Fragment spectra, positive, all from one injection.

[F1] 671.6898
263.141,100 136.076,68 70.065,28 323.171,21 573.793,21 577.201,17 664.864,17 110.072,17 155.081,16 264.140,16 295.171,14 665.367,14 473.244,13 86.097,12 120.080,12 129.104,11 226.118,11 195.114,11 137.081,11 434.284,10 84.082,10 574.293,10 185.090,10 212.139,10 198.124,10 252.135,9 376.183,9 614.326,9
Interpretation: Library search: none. Formula: undetermined. Low-mass fragments fit 129.104 C6H13N2O+, 86.097 C5H12N+, 84.082 C5H10N+, 70.065 C4H8N+. Possible markers: 70.065 (proline immonium). Observed at 4.0 min.

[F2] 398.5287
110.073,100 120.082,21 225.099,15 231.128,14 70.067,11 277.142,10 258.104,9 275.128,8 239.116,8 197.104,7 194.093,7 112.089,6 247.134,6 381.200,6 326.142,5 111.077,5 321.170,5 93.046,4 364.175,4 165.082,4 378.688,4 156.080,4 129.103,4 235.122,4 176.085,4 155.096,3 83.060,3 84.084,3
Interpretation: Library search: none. Formula: undetermined. Low-mass fragments fit 120.082 C8H10N+, 70.067 C4H8N+. Possible markers: 120.082 (phenylalanine immonium). Observed at 3.6 min.

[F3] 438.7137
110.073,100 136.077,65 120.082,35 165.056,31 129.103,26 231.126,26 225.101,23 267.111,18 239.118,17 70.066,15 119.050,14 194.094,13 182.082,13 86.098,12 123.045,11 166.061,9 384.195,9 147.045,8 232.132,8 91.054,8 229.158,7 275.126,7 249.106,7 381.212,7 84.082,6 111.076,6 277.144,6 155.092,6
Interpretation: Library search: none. Formula: undetermined. Low-mass fragments fit 86.098 C5H12N+, 84.082 C5H10N+, 70.066 C4H8N+. Possible markers: 70.066 (proline immonium). Observed at 3.6 min.

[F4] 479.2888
120.082,100 [C8H10N+] 136.078,46 110.073,43 [C5H8N3+] 233.166,31 [C14H21N2O+] 235.121,23 86.098,18 [C5H12N+] 261.160,17 [C15H21N2O2+] 70.066,15 [C4H8N+] 234.168,13 249.126,12 173.094,12 [C7H13N2O3+] 207.127,12 129.105,11 [C6H13N2O+] 137.081,10 84.045,10 [C4H6NO+] 119.051,9 [C8H7O+] 143.119,9 [C7H15N2O+] 121.086,9 285.137,9 [C14H21O6+] 112.088,9 [C5H10N3+] 166.063,8 277.122,8 [C14H17N2O4+] 231.124,8 195.117,7 [C15H15+] 219.135,7 [C9H19N2O4+] 279.138,7 [C14H19N2O4+] 155.104,7 103.055,7 [C8H7+]
Interpretation: C24H39N4O6+; most likely C24H38N4O6 as [M+H]+. No structure assigned. Class: Polypeptides. A better scan would help confirm this. Observed at 3.6 min.

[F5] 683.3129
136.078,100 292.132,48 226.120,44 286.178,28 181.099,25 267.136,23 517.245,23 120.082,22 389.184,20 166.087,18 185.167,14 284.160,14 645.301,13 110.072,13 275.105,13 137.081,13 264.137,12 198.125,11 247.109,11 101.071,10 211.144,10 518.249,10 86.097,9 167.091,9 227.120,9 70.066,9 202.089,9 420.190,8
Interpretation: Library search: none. Formula: undetermined. Low-mass fragments fit 101.071 C4H9N2O+, 86.097 C5H12N+, 70.066 C4H8N+. Observed at 3.7 min.

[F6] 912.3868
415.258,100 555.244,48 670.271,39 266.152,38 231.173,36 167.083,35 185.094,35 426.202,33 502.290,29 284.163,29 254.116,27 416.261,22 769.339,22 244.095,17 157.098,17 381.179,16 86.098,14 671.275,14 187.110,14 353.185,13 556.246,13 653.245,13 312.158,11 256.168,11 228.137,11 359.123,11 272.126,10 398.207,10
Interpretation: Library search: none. Formula: undetermined. Low-mass fragments fit 86.098 C5H12N+. Observed at 3.7 min.

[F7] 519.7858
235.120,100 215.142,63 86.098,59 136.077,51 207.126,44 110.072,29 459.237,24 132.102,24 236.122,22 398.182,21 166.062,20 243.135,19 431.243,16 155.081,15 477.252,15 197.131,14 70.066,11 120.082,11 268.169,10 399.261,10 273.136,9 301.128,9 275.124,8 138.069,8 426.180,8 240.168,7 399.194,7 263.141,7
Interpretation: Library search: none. Formula: undetermined. Low-mass fragments fit 120.082 C8H10N+, 86.098 C5H12N+, 70.066 C4H8N+. Possible markers: 86.098 (leucine or isoleucine immonium). Observed at 3.9 min.

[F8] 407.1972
110.073,100 136.078,68 120.082,61 [C8H10N+] 225.102,35 165.056,29 [C9H9O3+] 119.051,24 182.083,22 [C9H12NO3+] 70.066,17 [C4H8N+] 277.143,15 112.088,14 [C5H10N3+] 166.061,13 310.159,13 [C15H24N3O2S+ loss of CH7NO4] 383.695,12 123.046,12 [C7H7O2+] 208.075,11 93.046,10 [C5H5N2+] 137.082,10 324.156,9 [C15H22N3O5+ loss of CH9NOS] 91.056,9 [C7H7+] 129.104,9 [C6H13N2O+] 86.098,8 [C5H12N+] 197.106,8 381.206,8 147.047,8 [C6H11O2S+] 384.196,8 111.075,7 152.084,7 375.189,7
Interpretation: Tentative composition C16H31N4O6S+. The call may need more than this one scan. Observed at 3.6 min.
Candidates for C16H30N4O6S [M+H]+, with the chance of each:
  Lys-Glu-Met, CSCCC(NC(=O)C(CCC(=O)O)NC(=O)C(N)CCCCN)C(=O)O (33%)
  not listed (67%)

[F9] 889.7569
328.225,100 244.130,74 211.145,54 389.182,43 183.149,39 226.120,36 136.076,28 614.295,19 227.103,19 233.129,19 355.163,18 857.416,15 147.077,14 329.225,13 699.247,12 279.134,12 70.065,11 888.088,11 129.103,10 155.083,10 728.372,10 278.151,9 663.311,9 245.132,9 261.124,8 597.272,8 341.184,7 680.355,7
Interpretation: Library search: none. Formula: undetermined. Low-mass fragments fit 70.065 C4H8N+. Observed at 4.0 min.

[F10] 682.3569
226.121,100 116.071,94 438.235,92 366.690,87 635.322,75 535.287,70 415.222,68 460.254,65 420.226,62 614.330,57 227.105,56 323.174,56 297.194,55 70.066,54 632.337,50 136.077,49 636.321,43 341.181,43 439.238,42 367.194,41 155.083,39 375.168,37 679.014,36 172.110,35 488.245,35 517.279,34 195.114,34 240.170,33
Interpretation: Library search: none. Formula candidates: C38H52NO10+ (score 0.10, explains 89%). Mass differences fit C2H6O to 636.321. Low-mass fragments fit 116.071 C5H10NO2+, 70.066 C4H8N+. Possible markers: 70.066 (proline immonium). Observed at 4.0 min.

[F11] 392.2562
120.082,100 [C8H10N+] 233.166,21 [C14H21N2O+] 86.098,15 [C5H12N+] 121.085,9 279.172,6 [C15H23N2O3+] 245.187,4 132.102,3 103.055,3 261.162,3 234.169,2 87.100,1 235.170,1 199.184,1
Interpretation: Tentatively Phe-Ile-Leu, CCC(C)C(NC(=O)C(N)Cc1ccccc1)C(=O)NC(CC(C)C)C(=O)O or a related isomer (C21H33N3O4, [M+H]+). Observed at 3.9 min.

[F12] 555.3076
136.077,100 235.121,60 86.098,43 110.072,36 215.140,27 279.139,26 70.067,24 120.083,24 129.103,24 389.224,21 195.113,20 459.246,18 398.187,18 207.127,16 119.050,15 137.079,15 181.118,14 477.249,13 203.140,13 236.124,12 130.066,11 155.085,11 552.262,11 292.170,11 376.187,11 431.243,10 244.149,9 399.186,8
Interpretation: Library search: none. Formula: undetermined. Low-mass fragments fit 86.098 C5H12N+, 70.067 C4H8N+. Possible markers: 86.098 (leucine or isoleucine immonium), 70.067 (proline immonium). Observed at 3.9 min.

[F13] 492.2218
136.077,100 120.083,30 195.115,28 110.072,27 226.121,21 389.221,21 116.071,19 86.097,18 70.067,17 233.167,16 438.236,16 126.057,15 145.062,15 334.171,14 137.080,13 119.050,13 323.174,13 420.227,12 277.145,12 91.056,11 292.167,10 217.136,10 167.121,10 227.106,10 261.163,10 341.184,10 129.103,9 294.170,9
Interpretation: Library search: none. Formula candidates: C26H35KN3O4+ (score 0.52, explains 100%). If right, neutral C26H35N3O4, [M+K]+. Under C26H35KN3O4+: assigned ions: 438.236 C25H32N3O4+, 334.171 C19H25KN3+, 294.170 C16H24NO4+, 277.145 C16H21O4+, 167.121 C9H20K+, 145.062 C5H9N2O3+, 136.077 C8H10NO+, 129.103 C6H13N2O+, 126.057 C6H8NO2+, 120.083 C8H10N+, 119.050 C8H7O+, 116.071 C5H10NO2+, 110.072 C5H8N3+, 91.056 C7H7+, 86.097 C5H12N+, 70.067 C4H8N+. Observed at 3.6 min.

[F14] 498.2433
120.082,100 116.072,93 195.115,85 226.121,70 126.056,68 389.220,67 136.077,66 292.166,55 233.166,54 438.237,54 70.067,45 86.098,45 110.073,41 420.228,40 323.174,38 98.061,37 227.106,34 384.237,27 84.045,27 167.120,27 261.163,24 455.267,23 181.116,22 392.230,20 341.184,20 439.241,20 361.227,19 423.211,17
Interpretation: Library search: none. Formula: undetermined. Mass differences fit C2H5NO2 to 423.211. Low-mass fragments fit 120.082 C8H10N+, 116.072 C5H10NO2+, 86.098 C5H12N+, 84.045 C4H6NO+, 70.067 C4H8N+. Possible markers: 120.082 (phenylalanine immonium), 86.098 (leucine or isoleucine immonium), 84.045 (glutamate or glutamine fragment). Observed at 3.6 min.

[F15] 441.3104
110.072,100 [C5H8N3+] 229.157,93 [C11H21N2O3+] 136.077,66 [C8H10NO+] 120.082,43 [C8H10N+] 165.056,33 [C9H9O3+] 70.067,29 [C4H8N+] 231.126,26 225.100,19 [C9H13N4O3+] 182.082,16 [C9H12NO3+] 239.117,16 119.051,15 [C8H7O+] 86.097,15 [C5H12N+] 129.104,13 [C6H13N2O+] 123.045,13 [C7H7O2+] 267.112,12 230.160,12 433.214,11 84.081,11 [C5H10N+] 194.096,9 [C14H12N+] 321.173,9 166.061,9 147.044,9 [C9H7O2+] 197.103,9 [C8H13N4O2+] 379.189,8 258.142,7 156.077,7 [C6H10N3O2+] 384.196,7 111.076,7
Interpretation: C22H41N4O5+; most likely C22H40N4O5 as [M+H]+. No structure assigned. A better scan would help confirm this. Observed at 3.6 min.

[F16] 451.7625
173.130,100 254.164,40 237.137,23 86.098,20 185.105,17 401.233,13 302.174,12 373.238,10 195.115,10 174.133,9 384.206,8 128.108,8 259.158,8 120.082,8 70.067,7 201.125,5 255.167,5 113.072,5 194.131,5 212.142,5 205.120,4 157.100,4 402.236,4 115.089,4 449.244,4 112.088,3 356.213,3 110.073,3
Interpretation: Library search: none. Formula: undetermined. Low-mass fragments fit 113.072 C5H9N2O+, 86.098 C5H12N+, 70.067 C4H8N+. Possible markers: 86.098 (leucine or isoleucine immonium). Observed at 3.7 min.

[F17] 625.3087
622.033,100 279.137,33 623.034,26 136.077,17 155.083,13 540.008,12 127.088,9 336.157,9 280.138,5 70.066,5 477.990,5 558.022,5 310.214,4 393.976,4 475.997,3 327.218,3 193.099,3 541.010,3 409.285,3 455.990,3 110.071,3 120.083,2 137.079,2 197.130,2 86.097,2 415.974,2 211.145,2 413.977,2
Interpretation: Tentative composition C29H45N4O11+. A better scan would help confirm this. Some main peaks are unassigned, so the spectrum may be mixed. Observed at 3.6 min.

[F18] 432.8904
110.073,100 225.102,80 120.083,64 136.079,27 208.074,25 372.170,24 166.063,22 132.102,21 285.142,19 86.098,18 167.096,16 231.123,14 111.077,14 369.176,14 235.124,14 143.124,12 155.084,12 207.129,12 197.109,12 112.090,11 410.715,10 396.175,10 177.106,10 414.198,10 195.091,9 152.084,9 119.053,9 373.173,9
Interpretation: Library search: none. Formula: undetermined. Low-mass fragments fit 86.098 C5H12N+. Possible markers: 86.098 (leucine or isoleucine immonium). Observed at 3.8 min.

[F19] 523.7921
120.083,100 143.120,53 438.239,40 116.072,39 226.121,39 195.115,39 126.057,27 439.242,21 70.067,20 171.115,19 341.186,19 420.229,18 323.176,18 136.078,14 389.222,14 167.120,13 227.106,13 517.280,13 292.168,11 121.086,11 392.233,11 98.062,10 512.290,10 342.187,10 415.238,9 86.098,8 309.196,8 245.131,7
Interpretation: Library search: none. Formula: undetermined. Low-mass fragments fit 126.057 C6H8NO2+, 116.072 C5H10NO2+, 86.098 C5H12N+, 70.067 C4H8N+. Possible markers: 70.067 (proline immonium). Observed at 3.8 min.

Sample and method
Organism or sample type: Homo sapiens
Acquired on: maXis
Extract: methanol
Time: time point 5
Material: saliva
Data set: SEED - Saliva Metabolomics
MassIVE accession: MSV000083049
